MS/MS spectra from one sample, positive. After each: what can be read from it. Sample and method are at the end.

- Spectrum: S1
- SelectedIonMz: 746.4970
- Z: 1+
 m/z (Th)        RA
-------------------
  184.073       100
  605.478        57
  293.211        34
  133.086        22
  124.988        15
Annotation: Neutral losses: C2H8NO4P to 605.478. Tentative composition C39H73NO10P+. Likely class: Glycerophospholipids. Estimated probability 0.80. Elutes at 329 s. Collision energy 30.

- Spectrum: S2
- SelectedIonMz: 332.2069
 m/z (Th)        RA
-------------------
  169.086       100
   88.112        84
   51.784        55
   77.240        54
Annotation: The ion is C16H30NO6+. This scan alone may not settle the call. Estimated probability 0.90. Elutes at 328 s. Collision energy 30.

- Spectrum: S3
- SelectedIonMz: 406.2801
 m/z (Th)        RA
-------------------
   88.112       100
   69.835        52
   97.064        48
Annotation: Tentative composition C20H40NO7+. This ion alone may not settle the call. Estimated probability 0.80. The spectrum may be mixed. Elutes at 329 s. Collision energy 30.

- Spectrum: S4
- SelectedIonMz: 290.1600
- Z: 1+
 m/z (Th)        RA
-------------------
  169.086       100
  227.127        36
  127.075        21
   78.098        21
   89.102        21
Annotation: Tentative composition C13H24NO6+. Estimated probability 0.79. Elutes at 328 s. Collision energy 30.
Chance of each structure for C13H23NO6 [M+H]+: diethyl 2-[(2S)-4-methyl-1-nitropentan-2-yl]propanedioate, CCOC(=O)C(C(=O)OCC)C(CC(C)C)C[N+](=O)[O-] 0.18; none of these 0.82

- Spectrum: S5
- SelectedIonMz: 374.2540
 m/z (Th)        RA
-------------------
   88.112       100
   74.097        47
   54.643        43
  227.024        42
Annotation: Tentative composition C19H36NO6+. This scan alone may not settle the call. Estimated probability 0.88. The spectrum may be mixed. Elutes at 329 s. Collision energy 30.

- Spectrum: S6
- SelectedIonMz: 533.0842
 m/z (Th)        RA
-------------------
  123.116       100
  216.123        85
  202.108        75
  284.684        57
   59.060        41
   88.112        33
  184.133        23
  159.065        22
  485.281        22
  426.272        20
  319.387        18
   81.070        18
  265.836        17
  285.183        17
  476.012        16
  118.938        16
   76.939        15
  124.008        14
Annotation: By mass alone: 123.116 C9H15+, 88.112 C5H14N+, 59.060 C2H7N2+. The spectrum may be mixed. Elutes at 329 s. Collision energy 30.

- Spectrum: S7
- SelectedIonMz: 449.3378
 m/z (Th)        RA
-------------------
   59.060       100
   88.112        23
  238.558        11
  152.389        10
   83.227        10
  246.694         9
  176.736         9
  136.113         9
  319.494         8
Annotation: Tentative composition C26H45N2O4+. This scan alone may not settle the call. Estimated probability 0.86. Elutes at 328 s. Collision energy 30.

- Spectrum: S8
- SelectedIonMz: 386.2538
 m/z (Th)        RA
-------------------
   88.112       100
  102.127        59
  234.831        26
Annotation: Tentative composition C20H36NO6+. This scan alone may not settle the call. Estimated probability 0.88. The spectrum may be mixed. Elutes at 329 s. Collision energy 30.

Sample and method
Organism or sample type: Caenorhabditis elegans
Mass spectrometer: Thermo Orbitrap ID-X Tribrid
Study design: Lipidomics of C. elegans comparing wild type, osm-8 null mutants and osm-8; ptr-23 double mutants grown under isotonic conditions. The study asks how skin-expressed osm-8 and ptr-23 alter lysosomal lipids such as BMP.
Material: whole worms (day 1 adults)
Time: day 1 adult
Medium: NGM plates with OP50, 51 mM NaCl
Genotype: osm-8(dr170) mutant
Method: positive mode lipidomics, C18
Dataset: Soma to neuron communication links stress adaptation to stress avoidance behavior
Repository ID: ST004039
